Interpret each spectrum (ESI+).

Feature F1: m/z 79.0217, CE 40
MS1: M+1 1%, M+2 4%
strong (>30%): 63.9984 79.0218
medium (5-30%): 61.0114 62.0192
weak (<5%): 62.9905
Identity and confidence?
Ion formula probably C2H7OS+. Elutes at 4.3 min.
Candidates for C2H6OS [M+H]+, with the chance of each: Dimethyl sulfoxide, C[S+](C)[O-] (41%); 2-Mercaptoethanol, OCCS (4%); something else (55%)
Peaks: 61.0114 C2H5S+ (H2O lost); 79.0218 C2H7OS+ (precursor)

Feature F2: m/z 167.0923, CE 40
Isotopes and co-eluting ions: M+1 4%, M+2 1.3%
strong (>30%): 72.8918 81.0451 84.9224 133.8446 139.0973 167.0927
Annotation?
Ion formula C7H11N4O+; adduct and structure open. This scan alone may not settle the call. Elutes at 4.5 min.

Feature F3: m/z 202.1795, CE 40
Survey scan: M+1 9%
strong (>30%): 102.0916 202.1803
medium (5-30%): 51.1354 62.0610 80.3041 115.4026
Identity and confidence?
Tentatively 4-Hydroxy-1-(2-hydroxyethyl)-2,2,6,6-tetramethylpiperidine, CC1(C)CC(O)CC(C)(C)N1CCO (C11H23NO2, [M+H]+). Elutes at 4.9 min.
Candidates for C11H23NO2 [M+H]+, with the chance of each: 4-Hydroxy-1-(2-hydroxyethyl)-2,2,6,6-tetramethylpiperidine, CC1(C)CC(O)CC(C)(C)N1CCO (70%); something else (30%)
Peaks: 62.0610 C2H8NO+; 102.0916 C5H12NO+; 202.1803 C11H24NO2+ (precursor)

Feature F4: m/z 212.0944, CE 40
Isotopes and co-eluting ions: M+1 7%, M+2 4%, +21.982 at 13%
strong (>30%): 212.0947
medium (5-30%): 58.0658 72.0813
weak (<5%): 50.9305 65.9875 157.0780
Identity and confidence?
Tentatively C[N+](C)(CCO)CCCS(=O)(=O)[O-] (C7H17NO4S, [M+H]+). Elutes at 5.4 min.
Candidates for C7H17NO4S [M+H]+, with the chance of each: C[N+](C)(CCO)CCCS(=O)(=O)[O-] (66%); something else (34%)
Peaks: 58.0658 C3H8N+; 72.0813 C4H10N+; 212.0947 C7H18NO4S+ (precursor)

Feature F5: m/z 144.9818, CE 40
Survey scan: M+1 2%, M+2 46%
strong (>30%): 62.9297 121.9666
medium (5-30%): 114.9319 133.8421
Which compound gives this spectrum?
Likely inorganic or metal-containing ion. Elutes at 5.4 min.

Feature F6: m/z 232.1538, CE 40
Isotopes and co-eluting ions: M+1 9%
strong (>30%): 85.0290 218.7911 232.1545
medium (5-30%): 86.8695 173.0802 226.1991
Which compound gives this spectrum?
Ion formula probably C11H22NO4+. Much of the strong signal is not assigned to this ion. Elutes at 5.5 min.

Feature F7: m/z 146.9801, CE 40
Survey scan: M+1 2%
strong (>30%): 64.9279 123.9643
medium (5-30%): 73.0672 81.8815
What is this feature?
Likely inorganic or metal-containing ion. Elutes at 5.6 min.

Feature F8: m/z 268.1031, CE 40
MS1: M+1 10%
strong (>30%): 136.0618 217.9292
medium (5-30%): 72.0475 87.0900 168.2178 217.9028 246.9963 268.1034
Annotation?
Tentatively Adenosine, Nc1ncnc2c1ncn2C1OC(CO)C(O)C1O or a related isomer (C10H13N5O4, [M+H]+). This scan alone may not settle the call. Elutes at 5.6 min.
Candidates for C10H13N5O4 [M+H]+, with the chance of each: Adenosine, Nc1ncnc2c1ncn2C1OC(CO)C(O)C1O (25%); something else (75%)
Peaks: 136.0618 C5H6N5+; 268.1034 C10H14N5O4+ (precursor)

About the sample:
MS platform: Thermo Q Exactive Orbitrap
Material: DMEM with 10% fetal bovine serum
Run type: medium control
Sample: chromatography: HILIC; SeQuant ZIC-pHILIC 5um polymer, 150x2.1mm; group: VEH
Data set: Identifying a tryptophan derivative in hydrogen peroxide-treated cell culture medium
